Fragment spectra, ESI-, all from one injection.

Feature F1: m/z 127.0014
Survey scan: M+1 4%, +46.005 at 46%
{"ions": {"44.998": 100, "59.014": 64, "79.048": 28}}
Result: Likely salt cluster ion: C3H4O4Na-. Retention 15.7 min. CE 77.

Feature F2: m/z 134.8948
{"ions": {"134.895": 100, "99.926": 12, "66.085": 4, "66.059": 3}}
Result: Reads as inorganic or metal-containing ion. A better scan would help confirm this. Retention 15.6 min. CE 77.

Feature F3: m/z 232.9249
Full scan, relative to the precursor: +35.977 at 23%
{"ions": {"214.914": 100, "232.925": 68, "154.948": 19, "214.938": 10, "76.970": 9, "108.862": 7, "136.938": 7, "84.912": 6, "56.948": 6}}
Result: Reads as inorganic or metal-containing ion. Retention 15.7 min. CE 77.

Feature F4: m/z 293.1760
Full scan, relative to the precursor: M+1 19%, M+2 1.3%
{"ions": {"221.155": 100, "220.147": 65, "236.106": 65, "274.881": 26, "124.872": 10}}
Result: Formula candidates: C17H25O4- (76% of fragment height). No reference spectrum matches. Retention 15.6 min. CE 77.

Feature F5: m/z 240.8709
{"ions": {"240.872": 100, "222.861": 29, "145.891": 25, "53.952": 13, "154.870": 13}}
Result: Reads as inorganic or metal-containing ion. Retention 15.6 min. CE 77.

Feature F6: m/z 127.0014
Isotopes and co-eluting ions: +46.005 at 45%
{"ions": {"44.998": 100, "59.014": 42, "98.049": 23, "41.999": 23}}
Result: Likely salt cluster ion: C3H4O4Na-. Retention 15.6 min. CE 77.

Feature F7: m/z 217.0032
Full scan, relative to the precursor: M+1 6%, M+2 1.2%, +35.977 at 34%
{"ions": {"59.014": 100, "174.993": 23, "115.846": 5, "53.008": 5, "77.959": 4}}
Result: Mass differences fit C2H2O to 174.993. Formula candidates: C4H11O6P2- (70% of fragment height); C5H5N4O4S- (70% of fragment height). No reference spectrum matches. Retention 15.6 min. CE 77.

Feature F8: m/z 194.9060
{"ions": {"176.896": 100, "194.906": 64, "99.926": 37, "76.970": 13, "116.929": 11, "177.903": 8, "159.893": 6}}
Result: Reads as inorganic or metal-containing ion. Retention 15.7 min. CE 77.

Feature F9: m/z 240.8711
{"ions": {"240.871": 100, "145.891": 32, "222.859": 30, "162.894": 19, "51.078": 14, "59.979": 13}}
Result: Reads as inorganic or metal-containing ion. Retention 15.7 min. CE 77.

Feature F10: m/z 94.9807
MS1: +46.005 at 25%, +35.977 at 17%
{"ions": {"76.970": [100, "CHO2S- loss of H2O"], "94.981": [35, "CH3O3S- precursor"], "66.028": 8}}
Result: Ion CH3O3S-, likely [M-H]- of CH4O3S; structure open. A better scan would help confirm this. Retention 15.7 min. CE 77.
Candidates for CH4O3S [M-H]-, with the chance of each: Methanesulfonic acid, CS(=O)(=O)O 29%; C=S(=O)(O)O 4%; hydroxymethanesulfinic acid, O=S(O)CO 3%; other 64%

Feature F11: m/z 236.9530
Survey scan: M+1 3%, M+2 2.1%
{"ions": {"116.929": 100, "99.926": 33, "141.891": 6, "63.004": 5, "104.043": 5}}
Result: Reads as inorganic or metal-containing ion. A better scan would help confirm this. Retention 15.6 min. CE 77.

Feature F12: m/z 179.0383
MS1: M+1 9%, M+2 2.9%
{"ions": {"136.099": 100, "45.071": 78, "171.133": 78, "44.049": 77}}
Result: Tentative composition C6H11O4S-. Another ion of the same compound would help confirm this. Retention 15.6 min. CE 77.

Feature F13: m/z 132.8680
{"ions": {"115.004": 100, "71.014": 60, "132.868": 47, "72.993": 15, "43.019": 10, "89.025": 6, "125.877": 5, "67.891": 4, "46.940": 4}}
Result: No formula scored well. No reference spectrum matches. The spectrum may be mixed. Retention 15.6 min. CE 77.

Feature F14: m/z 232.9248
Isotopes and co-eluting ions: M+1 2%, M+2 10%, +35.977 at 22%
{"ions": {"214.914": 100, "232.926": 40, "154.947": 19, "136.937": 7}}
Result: Reads as inorganic or metal-containing ion. Retention 15.6 min. CE 77.

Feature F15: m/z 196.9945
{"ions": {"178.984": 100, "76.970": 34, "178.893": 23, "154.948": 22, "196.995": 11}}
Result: Reads as inorganic or metal-containing ion. Retention 15.7 min. CE 77.

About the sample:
Source: Escherichia coli
Instrument: Thermo Orbitrap Exploris 240
Strain: clinical isolate
Dose: 4x MIC
Time: 2 h
Material: bacterial cell pellet
Run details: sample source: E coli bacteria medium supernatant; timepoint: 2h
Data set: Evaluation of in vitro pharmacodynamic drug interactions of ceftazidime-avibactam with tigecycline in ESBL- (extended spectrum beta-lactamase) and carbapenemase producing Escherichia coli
